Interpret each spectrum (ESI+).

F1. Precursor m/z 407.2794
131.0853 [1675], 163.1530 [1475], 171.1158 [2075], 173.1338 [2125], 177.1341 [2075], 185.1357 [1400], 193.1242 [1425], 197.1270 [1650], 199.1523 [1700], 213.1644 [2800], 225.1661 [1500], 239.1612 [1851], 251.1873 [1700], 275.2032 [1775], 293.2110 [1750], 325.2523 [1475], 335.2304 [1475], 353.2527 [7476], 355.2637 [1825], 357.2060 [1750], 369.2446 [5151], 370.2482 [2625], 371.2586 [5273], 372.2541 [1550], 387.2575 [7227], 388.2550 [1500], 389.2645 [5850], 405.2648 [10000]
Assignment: The ion is C24H39O5+. Eluted at 281 s.

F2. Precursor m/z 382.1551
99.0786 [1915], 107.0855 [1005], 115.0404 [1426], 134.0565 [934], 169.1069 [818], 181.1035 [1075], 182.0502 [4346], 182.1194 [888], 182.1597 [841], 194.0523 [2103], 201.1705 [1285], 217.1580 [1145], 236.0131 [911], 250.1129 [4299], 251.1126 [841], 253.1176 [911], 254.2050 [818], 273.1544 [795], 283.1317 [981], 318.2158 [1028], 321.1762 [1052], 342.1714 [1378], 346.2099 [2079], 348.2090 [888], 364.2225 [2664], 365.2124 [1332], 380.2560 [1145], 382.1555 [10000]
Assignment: Likely formula C16H23N5O4S ([M+H]+, ion C16H24N5O4S+). Estimated probability 0.75. Eluted at 281 s.
Assigned peaks: 107.0855 = C8H11+; 115.0404 = C5H7O3+; 134.0565 = C3H8N3O3+; 169.1069 = C10H17S+; 182.1194 = C10H16NO2+; 236.0131 = C9H6N3O3S+; 250.1129 = C11H16N5S+; 382.1555 = C16H24N5O4S+ (precursor)
Possible structures for C16H23N5O4S [M+H]+ (probability): CSc1nc(NCC=C(C)C)c2ncn(C3OC(CO)C(O)C3O)c2n1, p=43%; C=C(C)CCNc1nc(SC)nc2c1ncn2C1OC(CO)C(O)C1O, p=7%; CSc1nc2c(NCC=C(C)C)ncnc2n1C1OC(CO)C(O)C1O, p=5%; not listed, p=45%

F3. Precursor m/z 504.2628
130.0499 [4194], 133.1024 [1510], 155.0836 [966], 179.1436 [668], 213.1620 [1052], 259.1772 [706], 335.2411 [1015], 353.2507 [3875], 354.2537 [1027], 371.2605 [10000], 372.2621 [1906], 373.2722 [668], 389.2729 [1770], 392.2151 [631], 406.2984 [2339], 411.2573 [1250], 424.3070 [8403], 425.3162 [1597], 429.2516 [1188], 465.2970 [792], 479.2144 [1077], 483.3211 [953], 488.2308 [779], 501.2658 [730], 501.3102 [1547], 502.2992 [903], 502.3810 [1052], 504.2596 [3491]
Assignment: Best ion formula, uncertain: C24H42NO8S+. Estimated probability 0.79. Eluted at 282 s.
Assigned peaks: 133.1024 = C10H13+; 179.1436 = C12H19O+; 335.2411 = C21H35OS+; 353.2507 = C21H37O2S+; 371.2605 = C21H39O3S+; 389.2729 = C21H41O4S+; 392.2151 = C18H34NO6S+; 406.2984 = C24H40NO4+ (loss of H2O4S); 411.2573 = C23H39O4S+ (loss of CH3NO4); 424.3070 = C24H42NO5+ (loss of SO3); 488.2308 = C23H38NO8S+ (loss of CH4); 504.2596 = C24H42NO8S+ (precursor)

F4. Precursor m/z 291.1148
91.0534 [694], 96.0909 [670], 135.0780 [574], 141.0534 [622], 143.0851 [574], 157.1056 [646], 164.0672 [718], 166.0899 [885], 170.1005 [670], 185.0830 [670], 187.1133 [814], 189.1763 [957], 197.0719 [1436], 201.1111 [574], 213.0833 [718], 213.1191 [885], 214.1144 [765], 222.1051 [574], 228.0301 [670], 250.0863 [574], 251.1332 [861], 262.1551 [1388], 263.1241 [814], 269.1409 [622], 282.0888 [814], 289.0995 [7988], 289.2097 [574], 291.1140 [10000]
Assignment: Best ion formula, uncertain: C18H15N2O2+. This scan alone may not settle the call. Eluted at 287 s.

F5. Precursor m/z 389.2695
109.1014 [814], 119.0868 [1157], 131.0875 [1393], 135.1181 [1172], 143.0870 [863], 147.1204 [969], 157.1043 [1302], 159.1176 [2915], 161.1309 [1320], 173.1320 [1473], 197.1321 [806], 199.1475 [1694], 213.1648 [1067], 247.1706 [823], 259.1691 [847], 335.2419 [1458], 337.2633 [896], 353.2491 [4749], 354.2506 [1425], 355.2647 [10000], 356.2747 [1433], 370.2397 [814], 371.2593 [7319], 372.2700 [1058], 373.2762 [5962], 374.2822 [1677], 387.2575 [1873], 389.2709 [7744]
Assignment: The ion is C24H37O4+. Possibly formed in the source. Eluted at 292 s.

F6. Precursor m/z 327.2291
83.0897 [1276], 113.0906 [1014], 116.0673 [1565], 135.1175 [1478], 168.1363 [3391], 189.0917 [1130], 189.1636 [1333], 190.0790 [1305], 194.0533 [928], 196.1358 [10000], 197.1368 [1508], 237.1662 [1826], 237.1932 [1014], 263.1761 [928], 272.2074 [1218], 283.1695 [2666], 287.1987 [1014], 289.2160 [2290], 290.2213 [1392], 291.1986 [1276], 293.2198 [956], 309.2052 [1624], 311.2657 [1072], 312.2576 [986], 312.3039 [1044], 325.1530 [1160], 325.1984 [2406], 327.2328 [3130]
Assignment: Best ion formula, uncertain: C17H31N2O4+. Eluted at 292 s.

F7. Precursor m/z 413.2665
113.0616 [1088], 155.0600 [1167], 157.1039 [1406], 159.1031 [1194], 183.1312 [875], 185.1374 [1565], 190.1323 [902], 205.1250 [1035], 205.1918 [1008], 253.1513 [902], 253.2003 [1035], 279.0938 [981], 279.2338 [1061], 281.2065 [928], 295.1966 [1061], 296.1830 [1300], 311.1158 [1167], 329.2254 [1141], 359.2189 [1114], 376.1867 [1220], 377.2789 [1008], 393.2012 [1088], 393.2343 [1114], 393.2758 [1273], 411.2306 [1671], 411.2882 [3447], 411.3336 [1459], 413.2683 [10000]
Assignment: Best ion formula, uncertain: C24H38NaO4+. This scan alone may not settle the call. Eluted at 292 s.

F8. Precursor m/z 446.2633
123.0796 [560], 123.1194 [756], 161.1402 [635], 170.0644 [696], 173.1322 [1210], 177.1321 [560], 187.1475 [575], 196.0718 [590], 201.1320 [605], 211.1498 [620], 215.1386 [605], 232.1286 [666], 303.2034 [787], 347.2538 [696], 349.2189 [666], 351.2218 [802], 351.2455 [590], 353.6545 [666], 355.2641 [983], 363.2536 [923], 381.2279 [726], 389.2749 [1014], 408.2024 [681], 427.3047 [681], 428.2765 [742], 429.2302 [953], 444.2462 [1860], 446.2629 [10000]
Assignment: Best ion formula, uncertain: C22H37N3NaO5+. This ion alone may not settle the call. Eluted at 293 s.

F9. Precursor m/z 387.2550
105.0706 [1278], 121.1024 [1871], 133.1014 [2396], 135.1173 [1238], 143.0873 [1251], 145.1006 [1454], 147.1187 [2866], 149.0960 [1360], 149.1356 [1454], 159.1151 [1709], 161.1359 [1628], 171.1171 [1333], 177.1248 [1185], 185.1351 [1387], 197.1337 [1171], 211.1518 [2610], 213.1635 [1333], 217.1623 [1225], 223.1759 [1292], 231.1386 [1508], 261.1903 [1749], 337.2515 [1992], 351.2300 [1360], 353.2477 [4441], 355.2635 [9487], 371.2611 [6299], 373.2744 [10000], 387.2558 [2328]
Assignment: Best ion formula, uncertain: C24H35O4+. This scan alone may not settle the call. Eluted at 295 s.

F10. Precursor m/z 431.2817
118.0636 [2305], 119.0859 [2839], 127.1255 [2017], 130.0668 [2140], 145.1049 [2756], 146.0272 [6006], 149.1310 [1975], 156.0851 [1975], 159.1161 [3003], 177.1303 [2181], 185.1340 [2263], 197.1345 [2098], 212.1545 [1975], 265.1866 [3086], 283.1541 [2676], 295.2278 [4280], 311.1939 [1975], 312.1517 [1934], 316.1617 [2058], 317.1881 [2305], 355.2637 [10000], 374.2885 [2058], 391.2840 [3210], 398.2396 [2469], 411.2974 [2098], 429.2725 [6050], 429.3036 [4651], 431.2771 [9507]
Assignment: Best ion formula, uncertain: C24H40NaO5+. This scan alone may not settle the call. Eluted at 298 s.

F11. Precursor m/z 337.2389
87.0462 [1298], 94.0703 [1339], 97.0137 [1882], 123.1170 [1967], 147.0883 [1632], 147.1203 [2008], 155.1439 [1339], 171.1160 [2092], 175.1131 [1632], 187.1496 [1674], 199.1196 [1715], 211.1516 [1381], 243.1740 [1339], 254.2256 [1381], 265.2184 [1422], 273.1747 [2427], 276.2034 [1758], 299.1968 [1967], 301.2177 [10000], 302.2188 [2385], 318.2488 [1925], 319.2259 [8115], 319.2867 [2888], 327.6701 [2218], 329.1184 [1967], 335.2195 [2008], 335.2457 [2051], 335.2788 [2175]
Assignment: The ion is C20H33O4+. Eluted at 298 s.

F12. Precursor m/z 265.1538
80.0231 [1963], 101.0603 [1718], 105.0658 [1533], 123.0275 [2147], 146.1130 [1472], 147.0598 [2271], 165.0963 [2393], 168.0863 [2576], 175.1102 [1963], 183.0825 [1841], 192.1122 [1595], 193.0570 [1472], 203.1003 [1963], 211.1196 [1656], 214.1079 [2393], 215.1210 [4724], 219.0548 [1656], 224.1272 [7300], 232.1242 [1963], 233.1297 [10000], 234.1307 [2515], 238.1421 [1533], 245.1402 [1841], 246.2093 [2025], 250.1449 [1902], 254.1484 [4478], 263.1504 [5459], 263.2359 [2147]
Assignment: Precursor loses HCN to 238.1421, CH4O to 233.1297. Fragments with one fitting formula: 105.0658 C3H9N2O2+. No formula scored well. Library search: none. Eluted at 299 s.

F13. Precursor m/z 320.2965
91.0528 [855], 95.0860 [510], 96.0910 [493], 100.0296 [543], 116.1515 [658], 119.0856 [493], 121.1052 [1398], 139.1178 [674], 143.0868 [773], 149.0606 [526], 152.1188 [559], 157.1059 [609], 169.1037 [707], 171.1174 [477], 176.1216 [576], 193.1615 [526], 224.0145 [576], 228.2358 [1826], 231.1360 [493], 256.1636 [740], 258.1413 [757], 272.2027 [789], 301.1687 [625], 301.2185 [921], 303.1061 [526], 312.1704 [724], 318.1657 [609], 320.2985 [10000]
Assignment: The ion is C21H38NO+. This scan alone may not settle the call. Eluted at 299 s.

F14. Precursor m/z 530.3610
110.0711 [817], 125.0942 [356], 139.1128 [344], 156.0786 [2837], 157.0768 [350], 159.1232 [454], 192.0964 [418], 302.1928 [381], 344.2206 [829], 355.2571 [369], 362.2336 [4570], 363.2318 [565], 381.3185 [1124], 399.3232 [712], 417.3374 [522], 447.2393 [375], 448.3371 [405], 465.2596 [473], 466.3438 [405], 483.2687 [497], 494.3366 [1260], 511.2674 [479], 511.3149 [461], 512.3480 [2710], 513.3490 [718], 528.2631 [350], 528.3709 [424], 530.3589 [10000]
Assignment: Tentatively His-CDCA, CC(CCC(=O)NC(Cc1cnc[nH]1)C(=O)O)C1CCC2C3C(O)CC4CC(O)CCC4(C)C3CCC12C or a related isomer (C30H47N3O5, [M+H]+). Class: Steroids and steroid derivatives. Estimated probability 0.66. Eluted at 302 s.
Assigned peaks: 110.0711 = C5H8N3+; 139.1128 = C9H15O+; 156.0786 = C6H10N3O2+; 157.0768 = C10H9N2+; 344.2206 = C16H30N3O5+; 362.2336 = C21H32NO4+; 363.2318 = C20H31N2O4+; 381.3185 = C27H41O+; 399.3232 = C22H43N2O4+; 448.3371 = C29H42N3O+ (loss of CH6O4); 466.3438 = C29H44N3O2+ (loss of CH2O2 + H2O); 494.3366 = C30H44N3O3+ (loss of 2 H2O); 512.3480 = C30H46N3O4+ (loss of H2O); 530.3589 = C30H48N3O5+ (precursor)
Possible structures for C30H47N3O5 [M+H]+ (probability): His-CDCA, CC(CCC(=O)NC(Cc1cnc[nH]1)C(=O)O)C1CCC2C3C(O)CC4CC(O)CCC4(C)C3CCC12C, p=22%; CC(CCC(=O)O)C1CCC2C3C(O)CC4CC(NC(Cc5cnc[nH]5)C(=O)O)CCC4(C)C3CCC12C, p=12%; His-DCA, CC(CCC(=O)NC(Cc1cnc[nH]1)C(=O)O)C1CCC2C3CCC4CC(O)CCC4(C)C3CC(O)C12C, p=4%; not listed, p=62%

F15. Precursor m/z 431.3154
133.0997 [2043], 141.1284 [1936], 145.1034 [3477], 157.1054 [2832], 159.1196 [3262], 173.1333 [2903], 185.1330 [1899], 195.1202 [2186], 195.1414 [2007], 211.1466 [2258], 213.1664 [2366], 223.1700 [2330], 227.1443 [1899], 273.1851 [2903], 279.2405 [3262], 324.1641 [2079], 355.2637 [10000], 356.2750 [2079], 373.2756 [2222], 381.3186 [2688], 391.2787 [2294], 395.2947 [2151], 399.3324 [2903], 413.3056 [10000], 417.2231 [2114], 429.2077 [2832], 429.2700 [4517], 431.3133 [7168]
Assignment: Precursor loses H2O to 413.3056, 2 H2O to 395.2947. Fragments with one fitting formula: 173.1333 C13H17+. No formula scored well. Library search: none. Eluted at 302 s.

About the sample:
Organism: Mus musculus
Mass spectrometer: maXis
Sample: genotype: Cd8a knockout; time: 11 months; antibiotics: none; strain: C57Bl/6; method: reverse phase C18, ESI positive, maXis Impact HD; extract: ethanol-water (9:1); material: feces; health: obese, CD8KO; treatment: high-fat diet
Study: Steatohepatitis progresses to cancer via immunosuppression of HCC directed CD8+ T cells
